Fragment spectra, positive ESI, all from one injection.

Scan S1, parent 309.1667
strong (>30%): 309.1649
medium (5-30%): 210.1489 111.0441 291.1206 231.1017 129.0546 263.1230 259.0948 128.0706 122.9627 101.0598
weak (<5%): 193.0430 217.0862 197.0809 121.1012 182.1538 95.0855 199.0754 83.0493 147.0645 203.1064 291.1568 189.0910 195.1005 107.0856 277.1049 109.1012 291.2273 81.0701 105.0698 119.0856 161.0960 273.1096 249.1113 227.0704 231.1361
Precursor loses H2O to 291.1568. Low-mass fragments fit 129.0546 C6H9O3+, 128.0706 C6H10NO2+, 121.1012 C9H13+, 119.0856 C9H11+, 111.0441 C6H7O2+, 109.1012 C8H13+, 107.0856 C8H11+, 105.0698 C8H9+, 101.0598 C5H9O2+, 95.0855 C7H11+, 83.0493 C5H7O+, 81.0701 C6H9+. RT = 7.8 min

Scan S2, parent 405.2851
strong (>30%): 277.2163 [C18H29O2+]
medium (5-30%): 295.2267 [C18H31O3+] 165.1277 [C11H17O+] 95.0857 [C7H11+] 121.1012 [C9H13+] 113.0962 [C7H13O+] 107.0856 [C8H11+] 85.1014 [C6H13+] 81.0702 [C6H9+] 109.1013 [C8H13+] 93.0700 [C7H9+] 387.1738 119.0855 [C9H11+] 133.1014 [C10H13+] 105.0699 [C8H9+] 157.1015 [C12H13+] 149.0961 [C10H13O+] 95.0491 [C6H7O+] 147.1169 [C11H15+] 135.0806 [C9H11O+] 91.0543 [C7H7+] 139.1119 [C9H15O+] 145.1017 [C11H13+] 341.1753 171.1167 [C13H15+] 125.0963 [C8H13O+] 109.0651 [C7H9O+] 79.0545 [C6H7+] 327.1594 135.1171 [C10H15+] 131.0854 [C10H11+] 123.0809 [C8H11O+] 387.2167 369.2637 [C21H37O5+ loss of 2 H2O] 159.1165 [C12H15+] 175.1121 [C12H15O+]
Likely formula C21H40O7 ([M+H]+, ion C21H41O7+). Estimated probability 0.80. RT = 7.7 min

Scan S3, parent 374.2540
strong (>30%): 374.2537 [C19H36NO6+ precursor] 85.0286 [C4H5O2+]
medium (5-30%): 81.0703 [C6H9+] 203.0549 [C8H11O6+] 109.0649 [C7H9O+] 307.1541 137.0598 [C8H9O2+] 119.0856 [C9H11+] 325.1638 105.0697 [C8H9+] 95.0858 [C7H11+] 121.1014 [C9H13+] 123.0805 [C8H11O+] 235.1322 217.1237 158.0276 219.1377 161.0968 [C11H13O+] 88.0218 133.1011 [C10H13+] 169.0861 [C9H13O3+] 107.0854 [C8H11+] 93.0699 [C7H9+] 165.0911 [C10H13O2+] 127.0753 [C7H11O2+] 251.1277 95.0492 [C6H7O+] 219.1021 249.1487 357.1559 247.1330 121.0647 [C8H9O+] 125.0963 [C8H13O+] 147.0808 [C10H11O+] 325.1284 91.0543 [C7H7+]
The ion is C19H36NO6+. A better scan would help confirm this. Estimated probability 0.96. RT = 7.9 min

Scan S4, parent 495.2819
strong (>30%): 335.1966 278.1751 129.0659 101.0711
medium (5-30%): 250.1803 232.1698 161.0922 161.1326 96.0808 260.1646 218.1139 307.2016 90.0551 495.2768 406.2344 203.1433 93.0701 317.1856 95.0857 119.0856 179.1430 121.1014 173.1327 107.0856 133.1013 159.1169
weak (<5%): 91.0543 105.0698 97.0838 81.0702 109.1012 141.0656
Formula candidates: C24H39N4O7+ (100% of fragment height). If right, neutral C24H38N4O7, [M+H]+. If C24H39N4O7+: fragments: 406.2344 C21H32N3O5+, 335.1966 C18H27N2O4+, 317.1856 C18H25N2O3+, 307.2016 C17H27N2O3+, 278.1751 C16H24NO3+, 260.1646 C16H22NO2+, 250.1803 C15H24NO2+, 232.1698 C15H22NO+, 218.1139 C8H16N3O4+, 203.1433 C14H19O+, 179.1430 C12H19O+, 173.1327 C13H17+, 161.1326 C12H17+, 161.0922 C6H13N2O3+, 159.1169 C12H15+, 141.0656 C6H9N2O2+, 133.1013 C10H13+, 129.0659 C5H9N2O2+, 121.1014 C9H13+, 119.0856 C9H11+, 109.1012 C8H13+, 107.0856 C8H11+, 105.0698 C8H9+, 101.0711 C4H9N2O+, 96.0808 C6H10N+, 95.0857 C7H11+, 93.0701 C7H9+, 91.0543 C7H7+, 90.0551 C3H8NO2+, 81.0702 C6H9+. RT = 7.7 min

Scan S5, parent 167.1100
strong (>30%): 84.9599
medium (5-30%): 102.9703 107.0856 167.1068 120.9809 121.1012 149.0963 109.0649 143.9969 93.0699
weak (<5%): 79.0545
Unknown. RT = 7.8 min

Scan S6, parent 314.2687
strong (>30%): 278.2477 [C18H32NO+ loss of 2 H2O] 94.0653 [C6H8N+] 82.0654 [C5H8N+] 296.2615 260.2373 [C18H30N+ loss of 3 H2O] 248.2375 [C17H30N+ loss of CH6O3] 121.1012 [C9H13+] 107.0857 [C8H11+] 266.2476 [C17H32NO+ loss of CH4O2]
medium (5-30%): 93.0700 [C7H9+] 95.0857 [C7H11+] 112.0759 [C6H10NO+] 119.0856 [C9H11+] 81.0701 [C6H9+] 133.1010 [C10H13+] 109.1013 [C8H13+] 91.0543 [C7H7+] 131.0854 [C10H11+] 265.1438 279.1590 135.1166 [C10H15+] 105.0698 [C8H9+] 145.1016 [C11H13+] 79.0544 [C6H7+] 159.1170 [C12H15+] 191.1069 134.0963 [C9H12N+] 122.0966 [C8H12N+] 247.1318 85.0286 [C4H5O2+] 127.1117 [C8H15O+] 83.0859 [C6H11+] 233.1544 96.0809 [C6H10N+] 123.1169 [C9H15+] 117.0701 [C9H9+]
Tentatively the lipid SPB 18:2;O3 (C18H35NO3, [M+H]+). Estimated probability 0.58. RT = 7.7 min

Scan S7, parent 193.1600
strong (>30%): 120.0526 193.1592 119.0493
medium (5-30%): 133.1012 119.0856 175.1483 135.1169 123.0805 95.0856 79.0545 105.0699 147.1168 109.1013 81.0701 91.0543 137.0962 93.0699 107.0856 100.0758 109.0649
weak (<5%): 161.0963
Precursor loses H2O to 175.1483. Low-mass fragments fit 147.1168 C11H15+, 137.0962 C9H13O+, 135.1169 C10H15+, 133.1012 C10H13+, 123.0805 C8H11O+, 119.0856 C9H11+, 109.1013 C8H13+, 109.0649 C7H9O+, 107.0856 C8H11+, 105.0699 C8H9+, 95.0856 C7H11+, 93.0699 C7H9+, 91.0543 C7H7+, 81.0701 C6H9+, 79.0545 C6H7+. RT = 8.0 min

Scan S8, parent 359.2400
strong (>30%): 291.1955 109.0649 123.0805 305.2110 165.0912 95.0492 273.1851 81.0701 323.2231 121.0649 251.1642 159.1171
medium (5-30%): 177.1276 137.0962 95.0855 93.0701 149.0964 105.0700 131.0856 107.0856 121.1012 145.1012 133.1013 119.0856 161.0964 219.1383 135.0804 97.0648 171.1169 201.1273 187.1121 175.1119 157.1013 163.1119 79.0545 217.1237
Low-mass fragments fit 171.1169 C13H15+, 163.1119 C11H15O+, 159.1171 C12H15+, 157.1013 C12H13+, 149.0964 C10H13O+, 145.1012 C11H13+, 137.0962 C9H13O+, 135.0804 C9H11O+, 133.1013 C10H13+, 131.0856 C10H11+, 123.0805 C8H11O+, 121.1012 C9H13+, 121.0649 C8H9O+, 119.0856 C9H11+, 109.0649 C7H9O+, 107.0856 C8H11+, 105.0700 C8H9+, 97.0648 C6H9O+, 95.0855 C7H11+, 95.0492 C6H7O+, 93.0701 C7H9+, 81.0701 C6H9+, 79.0545 C6H7+. RT = 8.0 min

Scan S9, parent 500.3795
strong (>30%): 117.0910 [C6H13O2+] 175.1330 [C9H19O3+]
medium (5-30%): 233.1747 [C12H25O4+] 115.0754 [C6H11O2+] 309.1685 447.3466 87.0441 [C4H7O2+] 99.0805 [C6H11O+]
weak (<5%): 483.3527 [C24H51O9+ loss of NH3] 192.1380 [C12H18NO+] 101.0960 [C6H13O+]
[M+NH4]+ of C24H50O9, probably PPG (8), CC(O)COC(C)COC(C)COC(C)COC(C)COC(C)COC(C)COC(C)CO. Likely class: Organooxygen compounds. Estimated probability 0.75. RT = 7.8 min.
Possible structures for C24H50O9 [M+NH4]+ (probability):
PPG (8), CC(O)COC(C)COC(C)COC(C)COC(C)COC(C)COC(C)COC(C)CO (75%)
OCCCOCCCOCCCOCCCOCCCOCCCOCCCOCCCO (5%)
CC(O)COC(C)COC(C)COC(C)COCC(C)OCC(C)OCC(C)OCC(C)O (4%)
other (16%)

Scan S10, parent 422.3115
strong (>30%): 277.2161 [C18H29O2+] 295.2266 [C18H31O3+] 369.2640 [C21H37O5+ loss of 2 H2O + NH3] 387.2742 [C21H39O6+ loss of H2O + NH3]
medium (5-30%): 113.0962 [C7H13O+] 165.1276 [C11H17O+] 351.2536 [C21H35O4+ loss of H9NO3] 95.0855 [C7H11+] 85.1013 [C6H13+] 259.1539 121.1012 [C9H13+] 139.1118 [C9H15O+] 81.0701 [C6H9+] 147.1169 [C11H15+] 185.1174 [C10H17O3+] 109.1013 [C8H13+] 107.0857 [C8H11+] 93.0700 [C7H9+] 189.1124 [C9H17O4+] 183.1383 [C11H19O2+] 133.1011 [C10H13+] 105.0699 [C8H9+] 125.0963 [C8H13O+] 119.0857 [C9H11+] 405.1931 135.0802 [C9H11O+] 387.1743 241.1420 259.2063 [C18H27O+] 149.0964 [C10H13O+] 141.1274 [C9H17O+] 180.0385 193.1225 [C12H17O2+] 111.0805 [C7H11O+] 155.1064 [C9H15O2+] 97.1013 [C7H13+]
Tentatively the lipid MG 18:1;O3 (C21H40O7, [M+NH4]+). Estimated probability 0.50. RT = 7.6 min

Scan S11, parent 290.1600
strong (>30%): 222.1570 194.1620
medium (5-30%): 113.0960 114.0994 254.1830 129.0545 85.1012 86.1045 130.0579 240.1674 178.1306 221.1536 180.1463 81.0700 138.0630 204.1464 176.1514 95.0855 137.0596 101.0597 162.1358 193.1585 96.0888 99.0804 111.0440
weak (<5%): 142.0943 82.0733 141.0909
The ion is C13H24NO6+. A better scan would help confirm this. Much of the strong signal is not assigned to this ion. RT = 8.0 min

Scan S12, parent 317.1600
strong (>30%): 243.1222 [C12H19O5+ loss of C3H6O2] 141.0546 [C7H9O3+] 88.0395 187.0604 [C8H11O5+] 225.1664 159.0654 [C7H11O4+] 257.1355
medium (5-30%): 97.0650 [C6H9O+] 109.1015 [C8H13+] 299.2012 95.0857 [C7H11+] 197.1329 81.0701 [C6H9+] 197.1172 [C11H17O3+] 119.0857 [C9H11+] 157.1013 [C12H13+] 299.1640 145.1012 [C11H13+] 131.0858 [C10H11+] 215.1436 105.0699 [C8H9+] 93.0701 [C7H9+] 107.0856 [C8H11+] 161.0963 [C11H13O+] 239.1241 133.1011 [C10H13+] 155.0855 [C12H11+] 159.1168 [C12H15+] 169.1010 [C13H13+] 219.1015 [C13H15O3+ loss of C2H10O4] 285.1291 99.0443 [C5H7O2+] 79.0544 [C6H7+] 171.1168 [C13H15+] 143.0860 [C11H11+] 109.0649 [C7H9O+]
Best ion formula, uncertain: C15H25O7+. Estimated probability 0.52. RT = 7.7 min

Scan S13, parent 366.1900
strong (>30%): 191.1069 [C12H15O2+] 349.1645 [C19H25O6+ loss of NH3] 331.1538 [C19H23O5+ loss of H2O + NH3] 163.1118 [C11H15O+] 331.1908
medium (5-30%): 135.1170 [C10H15+] 349.2018 303.1588 [C18H23O4+ loss of CH5NO2] 366.1941 [C19H28NO6+ precursor] 95.0855 [C7H11+] 317.1385 [C18H21O5+ loss of CH7NO] 121.1012 [C9H13+] 133.1012 [C10H13+] 124.0757 285.1479 [C18H21O3+ loss of CH7NO3] 107.0854 [C8H11+] 313.1798 81.0699 [C6H9+] 179.1069 [C11H15O2+] 271.1331 [C17H19O3+ loss of C2H9NO3] 285.1840 119.0857 [C9H11+] 257.1537 [C17H21O2+] 145.1011 [C11H13+] 243.1384 [C16H19O2+] 109.1012 [C8H13+] 137.1325 [C10H17+] 229.1226 [C15H17O2+] 306.1732 93.0699 [C7H9+] 334.1656 [C18H24NO5+ loss of CH4O] 303.1946 289.1433 [C17H21O4+ loss of C2H7NO2] 211.1140 105.0697 [C8H9+] 159.1167 [C12H15+]
Likely formula C19H24O6 ([M+NH4]+, ion C19H28NO6+). Estimated probability 0.83. RT = 7.7 min

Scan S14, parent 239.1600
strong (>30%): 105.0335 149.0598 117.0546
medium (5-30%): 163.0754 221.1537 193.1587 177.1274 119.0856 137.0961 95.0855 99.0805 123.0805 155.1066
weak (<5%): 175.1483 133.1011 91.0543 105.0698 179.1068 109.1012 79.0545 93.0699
Low-mass fragments fit 117.0546 C5H9O3+, 99.0805 C6H11O+. RT = 7.6 min

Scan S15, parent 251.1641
strong (>30%): 112.0838 251.1634 [C15H23O3+ precursor] 111.0805 [C7H11O+] 83.0857 [C6H11+] 84.0890 177.1274 [C12H17O+ loss of C3H6O2] 191.1431 [C13H19O+ loss of C2H4O2]
medium (5-30%): 233.1536 [C15H21O2+ loss of H2O] 173.1327 [C13H17+ loss of C2H6O3] 191.1066 [C12H15O2+ loss of C3H8O] 202.1158 159.1170 [C12H15+ loss of C3H8O3] 149.0963 [C10H13O+] 145.1010 [C11H13+] 93.0699 [C7H9+] 131.0856 [C10H11+] 219.1386 [C14H19O2+ loss of CH4O] 173.0962 [C12H13O+ loss of C3H10O2] 133.1014 [C10H13+] 135.0805 [C9H11O+] 119.0855 [C9H11+] 107.0855 [C8H11+] 105.0699 [C8H9+] 177.0913 [C11H13O2+ loss of C4H10O] 121.0649 [C8H9O+] 147.1169 [C11H15+] 95.0856 [C7H11+] 111.0442 [C6H7O2+] 219.1031 117.0699 [C9H9+] 205.1225 [C13H17O2+ loss of C2H6O] 135.1167 [C10H15+] 233.1168 79.0544 [C6H7+] 81.0701 [C6H9+] 159.0804
Likely formula C15H22O3 ([M+H]+, ion C15H23O3+). Estimated probability 0.86. RT = 7.8 min

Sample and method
Source given for the study: environmental samples
Mass spectrometer: Q Exactive
Run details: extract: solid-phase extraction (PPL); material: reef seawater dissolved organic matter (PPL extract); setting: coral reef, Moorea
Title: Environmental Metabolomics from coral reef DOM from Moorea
